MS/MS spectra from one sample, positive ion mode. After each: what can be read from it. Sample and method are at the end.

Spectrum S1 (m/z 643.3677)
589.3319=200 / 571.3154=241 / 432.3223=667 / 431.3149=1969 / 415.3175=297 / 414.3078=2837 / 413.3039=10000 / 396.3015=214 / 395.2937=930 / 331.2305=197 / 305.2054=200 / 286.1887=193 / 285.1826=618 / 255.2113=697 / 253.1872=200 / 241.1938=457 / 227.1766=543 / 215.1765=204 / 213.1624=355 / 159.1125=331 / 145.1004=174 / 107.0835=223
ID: Ion C33H55O12+, likely [M+H]+ of C33H54O12; structure open. Likely class: Steroids and steroid derivatives. Elutes at 4.9 min.
Assigned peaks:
- 241.1938: C18H25+
- 255.2113: C19H27+
- 285.1826: C19H25O2+
- 413.3039: C27H41O3+
- 431.3149: C27H43O4+

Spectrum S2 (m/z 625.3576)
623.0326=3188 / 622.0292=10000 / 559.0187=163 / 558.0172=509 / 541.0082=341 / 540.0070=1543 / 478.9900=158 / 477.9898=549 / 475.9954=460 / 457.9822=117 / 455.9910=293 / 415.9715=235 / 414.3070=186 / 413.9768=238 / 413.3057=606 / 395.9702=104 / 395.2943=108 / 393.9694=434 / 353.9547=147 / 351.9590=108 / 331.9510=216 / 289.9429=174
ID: Composition C33H53O11+; not identified further. Another ion of the same compound would help confirm this. Much of the strong signal is not assigned to this ion. Elutes at 4.9 min.

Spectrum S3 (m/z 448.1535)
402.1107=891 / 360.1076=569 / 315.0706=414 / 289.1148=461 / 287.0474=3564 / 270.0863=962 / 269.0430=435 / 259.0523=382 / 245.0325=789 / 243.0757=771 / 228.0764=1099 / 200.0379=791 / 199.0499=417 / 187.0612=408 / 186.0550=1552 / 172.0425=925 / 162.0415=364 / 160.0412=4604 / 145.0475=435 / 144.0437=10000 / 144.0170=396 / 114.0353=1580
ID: Ion C21H26N3O6S+, likely [M+H]+ of C21H25N3O6S; structure open. Elutes at 5.0 min.
Assigned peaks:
- 144.0437: C9H6NO+
- 160.0412: C6H10NO2S+
- 172.0425: C7H10NO2S+
- 199.0499: C11H7N2O2+
- 200.0379: C8H10NO3S+
- 228.0764: C12H10N3O2+
- 243.0757: C13H11N2O3+
- 270.0863: C14H12N3O3+
- 287.0474: C14H11N2O3S+
- 402.1107: C19H20N3O5S+ loss of C2H6O
Possible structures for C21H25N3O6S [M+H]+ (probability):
- 23% CCOC(=O)C(NC(=O)c1c(-c2ccccc2)noc1C)C1NC(C(=O)O)C(C)(C)S1 (in silico)
- 77% not listed

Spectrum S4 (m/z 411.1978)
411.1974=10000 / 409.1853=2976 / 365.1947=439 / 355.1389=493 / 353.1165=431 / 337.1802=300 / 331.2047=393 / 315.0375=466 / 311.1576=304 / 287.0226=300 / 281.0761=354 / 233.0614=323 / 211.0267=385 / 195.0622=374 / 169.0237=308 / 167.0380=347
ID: Formula candidates: C17H35N2O5S2+, score 0.17. Elutes at 5.3 min.

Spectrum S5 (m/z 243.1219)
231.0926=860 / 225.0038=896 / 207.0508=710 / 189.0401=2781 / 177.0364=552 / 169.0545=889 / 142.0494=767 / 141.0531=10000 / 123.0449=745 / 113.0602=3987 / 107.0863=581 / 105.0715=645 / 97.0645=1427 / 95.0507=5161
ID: Best ion formula, uncertain: C12H19O5+. Elutes at 5.8 min.
Assigned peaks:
- 97.0645: C6H9O+
- 107.0863: C8H11+
- 113.0602: C6H9O2+
- 123.0449: C7H7O2+
- 141.0531: C7H9O3+

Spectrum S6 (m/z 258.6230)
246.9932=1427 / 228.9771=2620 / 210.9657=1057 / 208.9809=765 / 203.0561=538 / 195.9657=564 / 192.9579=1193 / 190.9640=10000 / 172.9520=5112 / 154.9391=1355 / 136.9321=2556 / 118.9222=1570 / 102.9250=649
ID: Reads as inorganic or metal-containing ion. Elutes at 6.2 min.

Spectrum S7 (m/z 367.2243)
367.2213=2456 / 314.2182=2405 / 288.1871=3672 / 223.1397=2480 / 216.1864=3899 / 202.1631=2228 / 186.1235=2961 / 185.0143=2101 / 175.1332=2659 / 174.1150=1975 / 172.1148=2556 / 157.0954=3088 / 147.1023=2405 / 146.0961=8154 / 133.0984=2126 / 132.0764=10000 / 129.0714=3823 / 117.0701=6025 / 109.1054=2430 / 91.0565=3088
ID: By mass alone: 146.0961 C10H12N+, 117.0701 C9H9+. Elutes at 6.7 min.

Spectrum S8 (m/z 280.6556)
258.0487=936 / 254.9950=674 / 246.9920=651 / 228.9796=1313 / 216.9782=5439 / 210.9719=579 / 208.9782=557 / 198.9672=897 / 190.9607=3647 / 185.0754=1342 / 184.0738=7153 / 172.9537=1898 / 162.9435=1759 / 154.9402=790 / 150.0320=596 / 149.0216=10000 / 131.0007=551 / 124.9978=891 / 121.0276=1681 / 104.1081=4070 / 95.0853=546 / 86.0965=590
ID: Not annotated. Elutes at 6.8 min.

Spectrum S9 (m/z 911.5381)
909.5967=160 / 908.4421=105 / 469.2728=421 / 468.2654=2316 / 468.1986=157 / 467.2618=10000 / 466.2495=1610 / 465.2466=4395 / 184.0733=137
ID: Best ion formula, uncertain: C54H75N2O10+. Another ion of the same compound would help confirm this. Elutes at 6.8 min.

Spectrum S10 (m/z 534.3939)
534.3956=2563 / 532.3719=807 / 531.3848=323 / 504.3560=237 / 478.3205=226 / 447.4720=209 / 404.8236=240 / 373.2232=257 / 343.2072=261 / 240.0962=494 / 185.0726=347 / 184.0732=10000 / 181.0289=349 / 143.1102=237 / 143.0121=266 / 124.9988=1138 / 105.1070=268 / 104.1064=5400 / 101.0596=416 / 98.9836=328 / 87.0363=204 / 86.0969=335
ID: Ion C28H57NO6P+, likely [M+H]+ of C28H56NO6P; structure open. Likely class: Glycerophospholipids. Elutes at 7.1 min.
Assigned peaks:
- 101.0596: C5H9O2+
- 104.1064: C5H14NO+
- 124.9988: C2H6O4P+
- 184.0732: C5H15NO4P+
- 534.3956: precursor

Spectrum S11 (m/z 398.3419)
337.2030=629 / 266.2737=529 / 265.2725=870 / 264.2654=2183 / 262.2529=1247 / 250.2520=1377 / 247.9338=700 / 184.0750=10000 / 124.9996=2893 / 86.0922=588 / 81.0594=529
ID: Formula candidates: C27H44NO+, score 0.29. Elutes at 8.7 min.

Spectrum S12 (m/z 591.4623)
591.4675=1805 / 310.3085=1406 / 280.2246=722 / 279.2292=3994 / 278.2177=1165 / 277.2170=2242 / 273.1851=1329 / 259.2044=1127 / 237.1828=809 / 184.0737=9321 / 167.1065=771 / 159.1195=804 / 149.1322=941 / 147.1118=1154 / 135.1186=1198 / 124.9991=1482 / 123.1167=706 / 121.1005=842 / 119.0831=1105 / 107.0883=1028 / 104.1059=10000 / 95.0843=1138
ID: By mass alone: 149.1322 C11H17+, 147.1118 C6H15N2O2+, 123.1167 C9H15+, 104.1059 C5H14NO+. Often a marker: 104.1059 (choline); isomers are possible. Elutes at 9.0 min.

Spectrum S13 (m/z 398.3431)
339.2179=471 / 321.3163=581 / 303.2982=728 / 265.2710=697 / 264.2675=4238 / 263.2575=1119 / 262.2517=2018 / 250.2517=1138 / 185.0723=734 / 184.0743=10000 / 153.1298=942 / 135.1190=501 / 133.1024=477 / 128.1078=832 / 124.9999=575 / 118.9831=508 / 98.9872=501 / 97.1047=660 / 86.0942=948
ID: Formula candidates: C27H44NO+, score 0.71. Top candidate: [M+H]+ of C27H43NO. Assuming C27H44NO+: main product ions: 321.3163 C22H41O+, 264.2675 C18H34N+, 262.2517 C18H32N+, 250.2517 C17H32N+, 128.1078 C7H14NO+. Elutes at 9.2 min.

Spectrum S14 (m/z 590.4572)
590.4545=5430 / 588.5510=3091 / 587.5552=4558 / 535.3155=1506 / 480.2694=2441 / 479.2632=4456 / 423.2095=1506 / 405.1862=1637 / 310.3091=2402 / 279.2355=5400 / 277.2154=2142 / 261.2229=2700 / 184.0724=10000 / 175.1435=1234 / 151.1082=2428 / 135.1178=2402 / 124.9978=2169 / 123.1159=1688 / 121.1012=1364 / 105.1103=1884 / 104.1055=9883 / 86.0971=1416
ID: By mass alone: 135.1178 C10H15+, 121.1012 C9H13+, 104.1055 C5H14NO+, 86.0971 C5H12N+. Often a marker: 104.1055 (choline); isomers are possible. Elutes at 9.2 min.

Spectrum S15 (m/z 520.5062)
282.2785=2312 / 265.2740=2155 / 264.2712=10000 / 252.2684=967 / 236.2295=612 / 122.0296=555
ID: Probably Cer 34:1;O2, C34H67NO3, as [M+H-H2O]+. Much of the strong signal is not assigned to this ion. Elutes at 10.5 min.

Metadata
Source: Homo sapiens
MS platform: maXis
Material: plasma
Study: S aureus infection biomarkers
